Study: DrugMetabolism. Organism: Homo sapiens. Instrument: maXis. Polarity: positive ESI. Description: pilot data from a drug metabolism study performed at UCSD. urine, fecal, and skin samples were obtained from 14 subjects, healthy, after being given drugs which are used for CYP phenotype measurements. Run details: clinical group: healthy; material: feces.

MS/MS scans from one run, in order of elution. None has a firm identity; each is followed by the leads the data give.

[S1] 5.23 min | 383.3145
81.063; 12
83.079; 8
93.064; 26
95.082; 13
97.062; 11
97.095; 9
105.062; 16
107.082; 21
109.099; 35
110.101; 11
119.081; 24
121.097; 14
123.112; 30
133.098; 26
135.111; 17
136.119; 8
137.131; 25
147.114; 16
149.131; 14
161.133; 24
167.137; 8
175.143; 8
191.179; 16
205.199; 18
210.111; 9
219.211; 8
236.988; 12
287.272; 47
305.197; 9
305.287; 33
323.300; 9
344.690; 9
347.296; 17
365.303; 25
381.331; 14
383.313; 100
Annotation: Best ion formula, uncertain: C23H43O4+.

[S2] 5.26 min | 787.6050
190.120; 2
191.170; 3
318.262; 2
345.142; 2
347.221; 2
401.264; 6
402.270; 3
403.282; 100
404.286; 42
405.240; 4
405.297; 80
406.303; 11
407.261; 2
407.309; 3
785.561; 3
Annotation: Best ion formula, uncertain: C44H85NO8P+. What was isolated is the M+1 isotope of that ion. (p = 0.65)

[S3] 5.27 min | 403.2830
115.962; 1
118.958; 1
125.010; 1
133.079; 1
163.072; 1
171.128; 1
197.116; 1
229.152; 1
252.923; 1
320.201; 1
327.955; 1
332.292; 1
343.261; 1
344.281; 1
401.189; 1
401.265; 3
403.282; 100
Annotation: Best ion formula, uncertain: C23H40NaO4+. A better scan would help confirm this.

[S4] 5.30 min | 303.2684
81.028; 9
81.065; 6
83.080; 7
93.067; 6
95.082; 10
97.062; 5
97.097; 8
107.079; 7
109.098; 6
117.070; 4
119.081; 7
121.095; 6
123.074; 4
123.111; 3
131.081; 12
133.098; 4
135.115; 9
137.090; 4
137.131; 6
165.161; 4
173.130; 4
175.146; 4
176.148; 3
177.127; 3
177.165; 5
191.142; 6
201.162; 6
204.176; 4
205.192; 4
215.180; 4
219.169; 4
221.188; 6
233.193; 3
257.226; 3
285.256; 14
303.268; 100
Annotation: Best ion formula, uncertain: C21H35O+.

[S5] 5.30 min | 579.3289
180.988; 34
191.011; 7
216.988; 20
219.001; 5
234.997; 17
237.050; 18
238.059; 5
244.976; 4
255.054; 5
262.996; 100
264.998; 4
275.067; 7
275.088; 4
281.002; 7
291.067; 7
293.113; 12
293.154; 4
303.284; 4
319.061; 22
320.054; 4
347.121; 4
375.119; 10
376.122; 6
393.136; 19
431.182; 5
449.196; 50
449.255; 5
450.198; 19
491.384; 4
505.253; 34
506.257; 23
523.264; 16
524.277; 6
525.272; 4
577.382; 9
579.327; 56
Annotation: Best ion formula, uncertain: C28H52O10P+. (p = 0.67).
Annotated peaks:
180.988 C4H6O6P+
216.988 C7H6O6P+
237.050 C8H14O6P+
281.002 C8H10O9P+
293.154 C20H21O2+
347.121 C15H24O7P+
449.196 C20H34O9P+
449.255 C25H37O7+
505.253 C24H42O9P+ (loss of C4H10O)
523.264 C24H44O10P+ (loss of C4H8)
579.327 precursor

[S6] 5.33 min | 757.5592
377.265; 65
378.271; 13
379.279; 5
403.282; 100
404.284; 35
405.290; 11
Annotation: Best ion formula, uncertain: C39H81O13+. A better scan would help confirm this. (p = 0.59).
Annotated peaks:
377.265 C23H37O4+
379.279 C23H39O4+
403.282 C25H39O4+

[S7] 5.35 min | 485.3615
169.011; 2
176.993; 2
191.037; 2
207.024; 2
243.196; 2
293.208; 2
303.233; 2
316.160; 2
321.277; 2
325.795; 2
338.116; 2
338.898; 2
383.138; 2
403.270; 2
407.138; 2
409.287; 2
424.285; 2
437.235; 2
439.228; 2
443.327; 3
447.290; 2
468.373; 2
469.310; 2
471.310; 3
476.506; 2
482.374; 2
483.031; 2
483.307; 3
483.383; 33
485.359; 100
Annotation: Composition C29H50NaO4+; not identified further. This ion alone may not settle the call.

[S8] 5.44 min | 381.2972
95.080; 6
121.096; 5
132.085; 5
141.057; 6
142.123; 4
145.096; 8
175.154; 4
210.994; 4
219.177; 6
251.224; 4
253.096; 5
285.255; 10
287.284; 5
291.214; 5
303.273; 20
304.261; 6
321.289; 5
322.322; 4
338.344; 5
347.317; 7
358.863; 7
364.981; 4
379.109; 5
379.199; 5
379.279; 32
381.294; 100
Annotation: Best ion formula, uncertain: C21H42NaO4+. This ion alone may not settle the call.

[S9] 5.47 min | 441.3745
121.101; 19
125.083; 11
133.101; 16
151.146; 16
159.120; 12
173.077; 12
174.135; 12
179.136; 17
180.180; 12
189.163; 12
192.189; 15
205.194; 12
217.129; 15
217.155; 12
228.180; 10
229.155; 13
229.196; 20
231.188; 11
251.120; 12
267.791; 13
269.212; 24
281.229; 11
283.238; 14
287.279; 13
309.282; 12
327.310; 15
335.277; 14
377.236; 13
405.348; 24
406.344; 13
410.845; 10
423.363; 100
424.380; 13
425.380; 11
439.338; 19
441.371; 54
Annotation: Best ion formula, uncertain: C30H49O2+.

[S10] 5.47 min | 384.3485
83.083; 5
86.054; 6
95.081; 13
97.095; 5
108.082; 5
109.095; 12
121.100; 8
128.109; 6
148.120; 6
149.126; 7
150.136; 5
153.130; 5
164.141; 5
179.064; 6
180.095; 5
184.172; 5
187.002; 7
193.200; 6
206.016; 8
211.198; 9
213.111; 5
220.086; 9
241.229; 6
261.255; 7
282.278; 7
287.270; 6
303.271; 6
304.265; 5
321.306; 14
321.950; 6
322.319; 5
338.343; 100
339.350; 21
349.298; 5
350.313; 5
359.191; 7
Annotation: Best ion formula, uncertain: C23H46NO3+. (p = 0.81).
Annotated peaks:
121.100 C9H13+
282.278 C18H36NO+
287.270 C21H35+ (loss of C2H11NO3)
304.265 C20H34NO+ (loss of C3H12O2)
338.343 C22H44NO+ (loss of CH2O2)
Possible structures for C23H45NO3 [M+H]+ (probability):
5-(octadecylamino)-5-oxopentanoic acid, CCCCCCCCCCCCCCCCCCNC(=O)CCCC(=O)O (0.15)
something else (0.85)

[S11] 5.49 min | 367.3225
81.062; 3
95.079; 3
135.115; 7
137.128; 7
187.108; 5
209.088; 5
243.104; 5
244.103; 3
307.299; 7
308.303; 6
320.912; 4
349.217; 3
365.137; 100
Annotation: Best ion formula, uncertain: C23H43O3+. This ion alone may not settle the call. Much of the strong signal is not assigned to this ion.

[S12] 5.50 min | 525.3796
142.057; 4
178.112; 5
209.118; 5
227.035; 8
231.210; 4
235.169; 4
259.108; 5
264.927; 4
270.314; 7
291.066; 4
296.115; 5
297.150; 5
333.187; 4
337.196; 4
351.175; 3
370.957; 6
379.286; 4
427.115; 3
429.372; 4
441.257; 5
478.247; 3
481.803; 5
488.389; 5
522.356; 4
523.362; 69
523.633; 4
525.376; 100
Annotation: Best ion formula, uncertain: C28H54NaO7+. A better scan would help confirm this.

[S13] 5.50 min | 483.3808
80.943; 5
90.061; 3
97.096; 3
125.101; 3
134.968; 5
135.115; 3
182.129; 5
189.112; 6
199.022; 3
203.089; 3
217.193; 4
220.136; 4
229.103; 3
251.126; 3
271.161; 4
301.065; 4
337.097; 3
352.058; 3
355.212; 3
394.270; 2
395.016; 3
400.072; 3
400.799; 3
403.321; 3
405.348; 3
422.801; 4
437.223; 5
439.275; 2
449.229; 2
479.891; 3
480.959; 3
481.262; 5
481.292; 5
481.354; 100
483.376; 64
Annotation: Best ion formula, uncertain: C30H52NaO3+. A better scan would help confirm this. Much of the strong signal is not assigned to this ion.

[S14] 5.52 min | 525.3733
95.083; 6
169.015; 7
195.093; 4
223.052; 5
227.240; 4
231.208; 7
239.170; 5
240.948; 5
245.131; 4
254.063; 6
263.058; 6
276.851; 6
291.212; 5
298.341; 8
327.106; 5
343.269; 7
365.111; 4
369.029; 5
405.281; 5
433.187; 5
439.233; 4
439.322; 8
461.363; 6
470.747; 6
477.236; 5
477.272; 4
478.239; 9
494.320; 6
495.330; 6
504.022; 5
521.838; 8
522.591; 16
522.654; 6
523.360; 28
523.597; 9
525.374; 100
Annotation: Composition C28H54NaO7+; not identified further. A better scan would help confirm this.

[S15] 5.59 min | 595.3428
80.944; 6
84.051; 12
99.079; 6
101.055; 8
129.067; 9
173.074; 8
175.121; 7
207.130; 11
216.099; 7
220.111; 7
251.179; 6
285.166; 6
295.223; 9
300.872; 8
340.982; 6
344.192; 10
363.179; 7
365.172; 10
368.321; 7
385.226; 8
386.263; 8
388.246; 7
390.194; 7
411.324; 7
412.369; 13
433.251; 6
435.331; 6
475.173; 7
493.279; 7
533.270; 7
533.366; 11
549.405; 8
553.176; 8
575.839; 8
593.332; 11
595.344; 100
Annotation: Best ion formula, uncertain: C30H52NaO10+. This ion alone may not settle the call.

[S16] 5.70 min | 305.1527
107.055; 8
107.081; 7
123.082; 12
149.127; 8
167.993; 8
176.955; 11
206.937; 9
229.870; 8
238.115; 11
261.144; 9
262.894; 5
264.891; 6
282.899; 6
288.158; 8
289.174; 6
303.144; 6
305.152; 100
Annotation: Best ion formula, uncertain: C16H22ClN4+. A better scan would help confirm this.
